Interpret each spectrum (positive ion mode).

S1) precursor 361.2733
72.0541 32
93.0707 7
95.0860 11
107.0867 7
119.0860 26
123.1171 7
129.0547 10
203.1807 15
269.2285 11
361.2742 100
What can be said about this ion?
Ion formula C23H37O3+; adduct and structure open. Retention 1217 s.

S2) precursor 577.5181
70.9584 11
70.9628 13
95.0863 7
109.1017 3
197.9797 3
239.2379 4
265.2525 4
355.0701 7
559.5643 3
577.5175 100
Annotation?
Tentative composition C37H69O4+. This spectrum alone may not be enough to confirm it. Retention 1226 s.

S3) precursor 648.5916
252.2687 9 C17H34N+
264.2688 100 C18H34N+
266.2844 5 C18H36N+
282.2793 13 C18H36NO+
365.3054 46 C23H41O3+
367.3213 9 C23H43O3+
391.3211 10 C25H43O3+
612.6083 6
618.6208 3
630.6186 29
Which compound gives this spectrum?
Tentative composition C41H78NO4+. Estimated probability 0.57. Retention 1228 s.

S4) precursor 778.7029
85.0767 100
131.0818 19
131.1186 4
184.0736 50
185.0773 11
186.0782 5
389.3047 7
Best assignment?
Low-mass fragments fit 131.0818 C5H11N2O2+, 85.0767 C4H9N2+. Retention 1232 s.

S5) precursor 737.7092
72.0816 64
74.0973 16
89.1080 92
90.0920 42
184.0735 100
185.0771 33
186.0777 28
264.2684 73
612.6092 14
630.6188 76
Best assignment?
Low-mass fragments fit 90.0920 C4H12NO+, 89.1080 C4H13N2+. Retention 1235 s.

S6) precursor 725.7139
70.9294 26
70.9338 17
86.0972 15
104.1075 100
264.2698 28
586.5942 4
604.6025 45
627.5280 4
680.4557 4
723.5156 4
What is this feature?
Ranked ion formulas (unconfirmed): C45H93N2O4+ (43% of fragment height). Low-mass fragments fit 104.1075 C5H14NO+, 86.0972 C5H12N+. Possible markers: 104.1075 (choline). Retention 1237 s.

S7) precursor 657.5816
170.1510 7
201.7979 5
240.9517 5
389.3057 50 C25H41O3+
565.5381 10
583.5380 6
639.5728 5 C43H75O3+ (loss of H2O)
657.5837 100 C43H77O4+ precursor
Annotation?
Tentative composition C43H77O4+. Estimated probability 0.72. Retention 1244 s.

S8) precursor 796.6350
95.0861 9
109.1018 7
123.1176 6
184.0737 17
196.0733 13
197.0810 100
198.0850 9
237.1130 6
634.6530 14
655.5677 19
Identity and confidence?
Low-mass fragments fit 123.1176 C9H15+, 109.1018 C8H13+, 95.0861 C7H11+. Retention 1244 s.

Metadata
Sample origin: Mus musculus
Mass spectrometer: Q Exactive
Sample metadata: genotype: wild type; material: whole brain; extract: chloroform lipid extract, 3x diluted
Dataset: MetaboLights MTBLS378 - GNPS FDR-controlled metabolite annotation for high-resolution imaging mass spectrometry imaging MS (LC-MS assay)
